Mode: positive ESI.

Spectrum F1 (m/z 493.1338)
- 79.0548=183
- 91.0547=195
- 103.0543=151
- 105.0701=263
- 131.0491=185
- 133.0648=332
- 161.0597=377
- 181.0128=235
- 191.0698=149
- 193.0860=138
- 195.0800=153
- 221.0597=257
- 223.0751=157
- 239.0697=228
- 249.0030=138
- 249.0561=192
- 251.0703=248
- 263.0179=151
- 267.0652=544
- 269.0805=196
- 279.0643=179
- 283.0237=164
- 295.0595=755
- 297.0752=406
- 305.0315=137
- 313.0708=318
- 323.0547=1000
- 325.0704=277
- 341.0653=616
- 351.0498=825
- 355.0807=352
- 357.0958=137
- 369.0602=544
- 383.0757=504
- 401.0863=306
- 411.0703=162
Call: Composition C23H25O12+; not identified further. CE 27.5.
Fragment ions: 411.0703 C21H15O9+ (C2H10O3 lost) | 401.0863 C20H17O9+ (C3H8O3 lost) | 383.0757 C20H15O8+ (C3H10O4 lost) | 357.0958 C19H17O7+ (C4H8O5 lost) | 355.0807 C19H15O7+ (C4H10O5 lost) | 341.0653 C18H13O7+ (C5H12O5 lost) | 325.0704 C18H13O6+ (C5H12O6 lost) | 313.0708 C17H13O6+ (C6H12O6 lost) | 297.0752 C17H13O5+ (C6H12O7 lost) | 295.0595 C17H11O5+ (C6H14O7 lost) | 279.0643 C17H11O4+ | 269.0805 C16H13O4+ | 267.0652 C16H11O4+ | 263.0179 C12H7O7+ | 251.0703 C16H11O3+ | 239.0697 C15H11O3+ | 223.0751 C15H11O2+ | 221.0597 C15H9O2+ | 195.0800 C14H11O+ | 193.0860 C11H13O3+ | 191.0698 C11H11O3+ | 181.0128 C8H5O5+ | 161.0597 C10H9O2+ | 133.0648 C9H9O+ | 131.0491 C9H7O+ | 105.0701 C8H9+ | 103.0543 C8H7+ | 91.0547 C7H7+ | 79.0548 C6H7+

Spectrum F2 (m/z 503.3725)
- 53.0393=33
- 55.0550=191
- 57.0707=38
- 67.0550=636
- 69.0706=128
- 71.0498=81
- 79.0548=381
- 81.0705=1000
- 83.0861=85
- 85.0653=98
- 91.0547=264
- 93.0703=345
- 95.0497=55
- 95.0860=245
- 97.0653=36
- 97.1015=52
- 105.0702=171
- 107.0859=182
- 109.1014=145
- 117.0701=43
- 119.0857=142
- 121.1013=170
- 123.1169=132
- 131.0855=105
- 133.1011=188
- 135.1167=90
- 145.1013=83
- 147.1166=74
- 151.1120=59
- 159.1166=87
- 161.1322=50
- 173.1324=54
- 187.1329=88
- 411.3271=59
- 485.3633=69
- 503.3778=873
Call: Fragments with one fitting formula: 173.1324 C13H17+, 159.1166 C12H15+, 151.1120 C10H15O+, 147.1166 C11H15+, 145.1013 C11H13+, 135.1167 C10H15+, 133.1011 C10H13+, 131.0855 C10H11+, 123.1169 C9H15+, 121.1013 C9H13+, 119.0857 C9H11+, 109.1014 C8H13+, 107.0859 C8H11+, 105.0702 C8H9+, 97.1015 C7H13+, 95.0860 C7H11+, 93.0703 C7H9+, 91.0547 C7H7+, 85.0653 C5H9O+. Possible markers: 91.0547 (benzyl or tropylium). CE 27.5.

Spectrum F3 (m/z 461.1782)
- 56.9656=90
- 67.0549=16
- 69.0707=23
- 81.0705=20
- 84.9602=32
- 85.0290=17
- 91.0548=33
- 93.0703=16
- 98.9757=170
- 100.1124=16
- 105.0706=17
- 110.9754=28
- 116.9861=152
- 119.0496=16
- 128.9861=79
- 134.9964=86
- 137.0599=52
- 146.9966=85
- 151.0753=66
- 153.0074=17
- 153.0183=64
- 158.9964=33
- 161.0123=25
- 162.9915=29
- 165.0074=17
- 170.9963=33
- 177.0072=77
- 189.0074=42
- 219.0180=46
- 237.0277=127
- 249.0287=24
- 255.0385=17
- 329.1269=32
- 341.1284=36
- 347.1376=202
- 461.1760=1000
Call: Fragments with one fitting formula: 137.0599 C8H9O2+, 100.1124 C6H14N+, 93.0703 C7H9+, 85.0290 C4H5O2+. CE 27.5.

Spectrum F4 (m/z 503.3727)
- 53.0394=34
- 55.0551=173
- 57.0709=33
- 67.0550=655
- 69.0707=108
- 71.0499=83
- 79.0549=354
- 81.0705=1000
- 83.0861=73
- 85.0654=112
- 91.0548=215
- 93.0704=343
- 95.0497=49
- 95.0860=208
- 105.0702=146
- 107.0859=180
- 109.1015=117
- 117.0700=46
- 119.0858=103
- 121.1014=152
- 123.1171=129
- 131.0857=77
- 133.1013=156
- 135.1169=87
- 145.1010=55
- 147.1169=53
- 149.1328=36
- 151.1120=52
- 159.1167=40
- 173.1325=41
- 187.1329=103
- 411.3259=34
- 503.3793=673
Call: Fragments with one fitting formula: 151.1120 C10H15O+, 147.1169 C11H15+, 145.1010 C11H13+, 135.1169 C10H15+, 133.1013 C10H13+, 131.0857 C10H11+, 123.1171 C9H15+, 121.1014 C9H13+, 119.0858 C9H11+, 109.1015 C8H13+, 107.0859 C8H11+, 105.0702 C8H9+, 95.0860 C7H11+, 93.0704 C7H9+, 91.0548 C7H7+. Possible markers: 91.0548 (benzyl or tropylium). CE 27.5.

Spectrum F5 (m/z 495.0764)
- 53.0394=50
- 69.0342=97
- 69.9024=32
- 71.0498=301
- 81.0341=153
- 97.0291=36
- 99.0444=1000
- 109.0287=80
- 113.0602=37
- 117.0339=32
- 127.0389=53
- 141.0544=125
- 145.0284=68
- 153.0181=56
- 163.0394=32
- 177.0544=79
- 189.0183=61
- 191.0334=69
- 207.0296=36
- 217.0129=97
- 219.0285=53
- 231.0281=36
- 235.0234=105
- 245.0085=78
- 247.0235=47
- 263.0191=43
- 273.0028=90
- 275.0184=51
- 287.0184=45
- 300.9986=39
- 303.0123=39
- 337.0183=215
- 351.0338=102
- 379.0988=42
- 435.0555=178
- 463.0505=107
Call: Likely formula C21H18O14 ([M+H]+, ion C21H19O14+). CE 27.5.
Fragment ions: 463.0505 C20H15O13+ (CH4O lost) | 435.0555 C19H15O12+ (C2H4O2 lost) | 351.0338 C15H11O10+ (C6H8O4 lost) | 337.0183 C14H9O10+ (C7H10O4 lost) | 275.0184 C13H7O7+ | 263.0191 C12H7O7+ | 247.0235 C12H7O6+ | 235.0234 C11H7O6+ | 219.0285 C11H7O5+ | 191.0334 C10H7O4+ | 177.0544 C10H9O3+ | 153.0181 C7H5O4+ | 145.0284 C9H5O2+ | 141.0544 C7H9O3+ | 127.0389 C6H7O3+ | 109.0287 C6H5O2+ | 99.0444 C5H7O2+ | 81.0341 C5H5O+ | 71.0498 C4H7O+ | 69.0342 C4H5O+ | 53.0394 C4H5+

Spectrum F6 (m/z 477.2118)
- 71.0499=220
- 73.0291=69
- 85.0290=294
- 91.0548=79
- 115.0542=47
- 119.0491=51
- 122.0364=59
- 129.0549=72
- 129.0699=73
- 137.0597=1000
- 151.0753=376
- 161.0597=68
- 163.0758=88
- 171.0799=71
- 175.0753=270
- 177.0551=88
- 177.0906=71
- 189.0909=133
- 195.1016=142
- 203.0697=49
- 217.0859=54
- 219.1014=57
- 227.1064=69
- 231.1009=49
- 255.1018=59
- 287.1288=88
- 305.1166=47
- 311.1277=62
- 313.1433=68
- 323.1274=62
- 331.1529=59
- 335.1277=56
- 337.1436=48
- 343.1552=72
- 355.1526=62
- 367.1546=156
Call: Likely formula C25H32O9 ([M+H]+, ion C25H33O9+). CE 27.5.
Fragment ions: 367.1546 C22H23O5+ (C3H10O4 lost) | 343.1552 C20H23O5+ (C5H10O4 lost) | 313.1433 C19H21O4+ (C6H12O5 lost) | 311.1277 C19H19O4+ (C6H14O5 lost) | 287.1288 C17H19O4+ (C8H14O5 lost) | 255.1018 C16H15O3+ | 231.1009 C14H15O3+ | 227.1064 C15H15O2+ | 219.1014 C13H15O3+ | 217.0859 C13H13O3+ | 203.0697 C12H11O3+ | 195.1016 C11H15O3+ | 189.0909 C12H13O2+ | 177.0906 C11H13O2+ | 177.0551 C10H9O3+ | 175.0753 C11H11O2+ | 171.0799 C12H11O+ | 163.0758 C10H11O2+ | 161.0597 C10H9O2+ | 151.0753 C9H11O2+ | 137.0597 C8H9O2+ | 129.0699 C10H9+ | 129.0549 C6H9O3+ | 119.0491 C8H7O+ | 115.0542 C9H7+ | 91.0548 C7H7+ | 85.0290 C4H5O2+ | 73.0291 C3H5O2+ | 71.0499 C4H7O+

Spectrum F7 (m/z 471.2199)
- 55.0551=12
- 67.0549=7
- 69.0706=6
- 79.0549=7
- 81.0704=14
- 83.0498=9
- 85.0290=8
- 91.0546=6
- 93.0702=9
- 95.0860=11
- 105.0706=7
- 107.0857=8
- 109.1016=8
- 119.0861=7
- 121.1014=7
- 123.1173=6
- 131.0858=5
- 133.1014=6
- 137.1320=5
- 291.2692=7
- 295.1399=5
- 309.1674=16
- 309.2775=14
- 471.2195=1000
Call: Likely formula C21H36O10 ([M+Na]+, ion C21H36NaO10+). CE 27.5.
Fragment ions: 471.2195 C21H36NaO10+ (precursor) | 309.1674 C15H26NaO5+ (C6H10O5 lost) | 137.1320 C10H17+ | 133.1014 C10H13+ | 131.0858 C10H11+ | 123.1173 C9H15+ | 121.1014 C9H13+ | 119.0861 C9H11+ | 109.1016 C8H13+ | 107.0857 C8H11+ | 105.0706 C8H9+ | 95.0860 C7H11+ | 93.0702 C7H9+ | 91.0546 C7H7+ | 85.0290 C4H5O2+ | 83.0498 C5H7O+ | 81.0704 C6H9+ | 79.0549 C6H7+ | 69.0706 C5H9+ | 67.0549 C5H7+ | 55.0551 C4H7+

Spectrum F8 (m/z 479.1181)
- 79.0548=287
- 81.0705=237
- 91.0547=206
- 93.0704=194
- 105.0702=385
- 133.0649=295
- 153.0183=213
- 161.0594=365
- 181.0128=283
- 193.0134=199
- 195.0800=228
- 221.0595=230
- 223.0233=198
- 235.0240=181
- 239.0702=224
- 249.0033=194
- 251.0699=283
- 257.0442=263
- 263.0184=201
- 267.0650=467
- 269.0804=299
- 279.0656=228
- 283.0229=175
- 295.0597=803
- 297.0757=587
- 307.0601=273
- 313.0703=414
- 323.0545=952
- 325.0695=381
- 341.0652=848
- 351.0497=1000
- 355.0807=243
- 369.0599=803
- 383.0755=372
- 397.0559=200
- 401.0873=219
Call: Ion formula probably C22H23O12+. CE 27.5.
Fragment ions: 401.0873 C20H17O9+ (C2H6O3 lost) | 397.0559 C20H13O9+ (C2H10O3 lost) | 383.0755 C20H15O8+ (C2H8O4 lost) | 369.0599 C19H13O8+ (C3H10O4 lost) | 355.0807 C19H15O7+ (C3H8O5 lost) | 351.0497 C19H11O7+ (C3H12O5 lost) | 341.0652 C18H13O7+ (C4H10O5 lost) | 313.0703 C17H13O6+ (C5H10O6 lost) | 297.0757 C17H13O5+ (C5H10O7 lost) | 295.0597 C17H11O5+ (C5H12O7 lost) | 279.0656 C17H11O4+ | 269.0804 C16H13O4+ | 267.0650 C16H11O4+ | 263.0184 C12H7O7+ | 257.0442 C14H9O5+ | 251.0699 C16H11O3+ | 239.0702 C15H11O3+ | 235.0240 C11H7O6+ | 223.0233 C10H7O6+ | 221.0595 C15H9O2+ | 195.0800 C14H11O+ | 193.0134 C9H5O5+ | 181.0128 C8H5O5+ | 161.0594 C10H9O2+ | 153.0183 C7H5O4+ | 133.0649 C9H9O+ | 105.0702 C8H9+ | 93.0704 C7H9+ | 91.0547 C7H7+ | 81.0705 C6H9+ | 79.0548 C6H7+

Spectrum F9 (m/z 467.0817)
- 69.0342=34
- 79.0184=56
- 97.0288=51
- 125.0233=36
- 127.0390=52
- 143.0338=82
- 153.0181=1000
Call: [M+H-H2O]+ of C20H20O14; a weak lead is O=C(OCC1OC(OC(=O)c2cc(O)c(O)c(O)c2)C(O)C(O)C1O)c1cc(O)c(O)c(O)c1 or something close to it. CE 27.5.
Ranked candidates for C20H20O14 [M+H-H2O]+: 10% Hamamelitannin, O=C(OCC1OC(O)C(O)(COC(=O)c2cc(O)c(O)c(O)c2)C1O)c1cc(O)c(O)c(O)c1 | 9% O=C(OCC1OC(O)C(OC(=O)c2cc(O)c(O)c(O)c2)C(O)C1O)c1cc(O)c(O)c(O)c1 | 8% O=C(OCC1OC(OC(=O)c2cc(O)c(O)c(O)c2)C(O)C(O)C1O)c1cc(O)c(O)c(O)c1 | 6% O=CC(O)C(O)C(OC(=O)c1cc(O)c(O)c(O)c1)C(O)COC(=O)c1cc(O)c(O)c(O)c1 | 4% O=C(OCC1OC(O)C(O)C(OC(=O)c2cc(O)c(O)c(O)c2)C1O)c1cc(O)c(O)c(O)c1 | 63% other
Fragment ions: 153.0181 C7H5O4+ | 143.0338 C6H7O4+ | 127.0390 C6H7O3+ | 97.0288 C5H5O2+ | 79.0184 C5H3O+

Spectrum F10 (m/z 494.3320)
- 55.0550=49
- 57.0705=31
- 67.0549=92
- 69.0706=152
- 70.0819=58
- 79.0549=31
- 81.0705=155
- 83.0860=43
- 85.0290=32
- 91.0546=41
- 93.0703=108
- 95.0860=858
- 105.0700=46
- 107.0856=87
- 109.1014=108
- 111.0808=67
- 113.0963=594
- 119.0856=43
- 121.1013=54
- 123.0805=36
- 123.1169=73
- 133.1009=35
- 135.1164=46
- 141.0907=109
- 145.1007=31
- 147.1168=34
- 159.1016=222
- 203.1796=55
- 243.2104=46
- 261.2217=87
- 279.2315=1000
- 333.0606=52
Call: Fragments with one fitting formula: 159.1016 C8H15O3+, 141.0907 C8H13O2+, 123.1169 C9H15+, 121.1013 C9H13+, 113.0963 C7H13O+, 111.0808 C7H11O+, 109.1014 C8H13+, 107.0856 C8H11+, 95.0860 C7H11+, 93.0703 C7H9+. CE 27.5.

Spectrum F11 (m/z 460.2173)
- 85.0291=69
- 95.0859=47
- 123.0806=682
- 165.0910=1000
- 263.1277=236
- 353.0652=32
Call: Ion formula probably C21H34NO10+. CE 27.5.
Fragment ions: 263.1277 C15H19O4+ (C6H15NO6 lost) | 165.0910 C10H13O2+ | 123.0806 C8H11O+ | 95.0859 C7H11+ | 85.0291 C4H5O2+

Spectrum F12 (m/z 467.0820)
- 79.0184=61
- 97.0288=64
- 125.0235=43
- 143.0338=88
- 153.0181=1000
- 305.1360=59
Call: [M+H-H2O]+ of C20H20O14; a weak lead is O=C(OCC1OC(OC(=O)c2cc(O)c(O)c(O)c2)C(O)C(O)C1O)c1cc(O)c(O)c(O)c1 or something close to it. CE 27.5.
Ranked candidates for C20H20O14 [M+H-H2O]+: 10% Hamamelitannin, O=C(OCC1OC(O)C(O)(COC(=O)c2cc(O)c(O)c(O)c2)C1O)c1cc(O)c(O)c(O)c1 | 9% O=C(OCC1OC(O)C(OC(=O)c2cc(O)c(O)c(O)c2)C(O)C1O)c1cc(O)c(O)c(O)c1 | 8% O=C(OCC1OC(OC(=O)c2cc(O)c(O)c(O)c2)C(O)C(O)C1O)c1cc(O)c(O)c(O)c1 | 6% O=CC(O)C(O)C(OC(=O)c1cc(O)c(O)c(O)c1)C(O)COC(=O)c1cc(O)c(O)c(O)c1 | 4% O=C(OCC1OC(O)C(O)C(OC(=O)c2cc(O)c(O)c(O)c2)C1O)c1cc(O)c(O)c(O)c1 | 63% other
Fragment ions: 153.0181 C7H5O4+ | 143.0338 C6H7O4+ | 125.0235 C6H5O3+ | 97.0288 C5H5O2+ | 79.0184 C5H3O+

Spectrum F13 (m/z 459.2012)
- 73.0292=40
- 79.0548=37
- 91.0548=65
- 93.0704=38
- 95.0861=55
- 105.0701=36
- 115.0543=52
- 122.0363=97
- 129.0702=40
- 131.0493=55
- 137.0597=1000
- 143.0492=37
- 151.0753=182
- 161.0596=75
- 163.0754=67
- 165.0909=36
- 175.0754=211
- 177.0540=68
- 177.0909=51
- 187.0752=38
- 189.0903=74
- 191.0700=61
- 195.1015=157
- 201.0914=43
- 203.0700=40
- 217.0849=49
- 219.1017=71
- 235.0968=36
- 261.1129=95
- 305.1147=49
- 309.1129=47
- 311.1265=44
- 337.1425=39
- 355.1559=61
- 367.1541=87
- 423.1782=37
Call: Ion formula probably C25H31O8+. CE 27.5.
Fragment ions: 367.1541 C22H23O5+ (C3H8O3 lost) | 309.1129 C19H17O4+ (C6H14O4 lost) | 261.1129 C15H17O4+ (C10H14O4 lost) | 219.1017 C13H15O3+ | 203.0700 C12H11O3+ | 201.0914 C13H13O2+ | 195.1015 C11H15O3+ | 191.0700 C11H11O3+ | 189.0903 C12H13O2+ | 177.0909 C11H13O2+ | 177.0540 C10H9O3+ | 175.0754 C11H11O2+ | 163.0754 C10H11O2+ | 161.0596 C10H9O2+ | 151.0753 C9H11O2+ | 137.0597 C8H9O2+ | 131.0493 C9H7O+ | 129.0702 C10H9+ | 115.0543 C9H7+ | 95.0861 C7H11+ | 91.0548 C7H7+ | 73.0292 C3H5O2+

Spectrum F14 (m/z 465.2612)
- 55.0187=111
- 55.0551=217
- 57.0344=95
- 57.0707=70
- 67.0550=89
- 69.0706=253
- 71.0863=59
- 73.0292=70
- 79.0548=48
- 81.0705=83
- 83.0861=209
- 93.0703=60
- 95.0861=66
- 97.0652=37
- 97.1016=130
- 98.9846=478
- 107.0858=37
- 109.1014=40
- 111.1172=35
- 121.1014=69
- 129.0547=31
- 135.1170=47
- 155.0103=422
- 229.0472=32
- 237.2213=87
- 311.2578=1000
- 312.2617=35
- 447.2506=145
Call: Likely the lipid LPG 16:1 (C22H43O9P, [M+H-H2O]+). CE 27.5.
Fragment ions: 447.2506 C22H40O7P+ (H2O lost) | 311.2578 C19H35O3+ (C3H7O5P lost) | 237.2213 C16H29O+ | 155.0103 C3H8O5P+ | 135.1170 C10H15+ | 121.1014 C9H13+ | 109.1014 C8H13+ | 98.9846 H4O4P+ | 97.1016 C7H13+ | 95.0861 C7H11+ | 93.0703 C7H9+ | 83.0861 C6H11+ | 81.0705 C6H9+ | 79.0548 C6H7+ | 73.0292 C3H5O2+ | 71.0863 C5H11+ | 69.0706 C5H9+ | 67.0550 C5H7+ | 57.0707 C4H9+ | 57.0344 C3H5O+ | 55.0551 C4H7+ | 55.0187 C3H3O+

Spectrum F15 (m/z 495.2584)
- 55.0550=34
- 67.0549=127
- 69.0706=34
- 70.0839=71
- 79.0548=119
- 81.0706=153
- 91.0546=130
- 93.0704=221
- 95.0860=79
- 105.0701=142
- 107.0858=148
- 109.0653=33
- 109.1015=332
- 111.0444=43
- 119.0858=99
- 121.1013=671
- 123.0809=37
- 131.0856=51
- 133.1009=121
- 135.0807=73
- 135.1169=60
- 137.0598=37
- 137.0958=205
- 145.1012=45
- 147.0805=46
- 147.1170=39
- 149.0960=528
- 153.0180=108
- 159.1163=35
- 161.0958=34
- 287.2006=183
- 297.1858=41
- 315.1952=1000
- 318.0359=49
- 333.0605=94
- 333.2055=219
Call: Likely formula C26H38O9 ([M+H]+, ion C26H39O9+). CE 27.5.
Fragment ions: 333.2055 C20H29O4+ (C6H10O5 lost) | 315.1952 C20H27O3+ (C6H12O6 lost) | 297.1858 C20H25O2+ (C6H14O7 lost) | 287.2006 C19H27O2+ | 153.0180 C7H5O4+ | 149.0960 C10H13O+ | 147.0805 C10H11O+ | 145.1012 C11H13+ | 137.0958 C9H13O+ | 135.1169 C10H15+ | 135.0807 C9H11O+ | 133.1009 C10H13+ | 131.0856 C10H11+ | 121.1013 C9H13+ | 119.0858 C9H11+ | 111.0444 C6H7O2+ | 109.1015 C8H13+ | 107.0858 C8H11+ | 105.0701 C8H9+ | 95.0860 C7H11+ | 93.0704 C7H9+ | 91.0546 C7H7+ | 81.0706 C6H9+ | 79.0548 C6H7+ | 67.0549 C5H7+

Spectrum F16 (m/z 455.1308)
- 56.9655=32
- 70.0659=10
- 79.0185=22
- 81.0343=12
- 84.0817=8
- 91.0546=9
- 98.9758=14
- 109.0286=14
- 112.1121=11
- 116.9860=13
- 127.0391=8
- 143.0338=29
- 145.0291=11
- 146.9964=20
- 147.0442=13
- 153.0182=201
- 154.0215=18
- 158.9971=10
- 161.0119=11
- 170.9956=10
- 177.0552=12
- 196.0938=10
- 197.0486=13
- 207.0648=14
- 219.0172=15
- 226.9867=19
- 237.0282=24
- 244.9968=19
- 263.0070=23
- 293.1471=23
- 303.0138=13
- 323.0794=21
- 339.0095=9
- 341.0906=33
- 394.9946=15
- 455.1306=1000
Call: Fragments with one fitting formula: 143.0338 C6H7O4+, 112.1121 C7H14N+, 109.0286 C6H5O2+. CE 27.5.
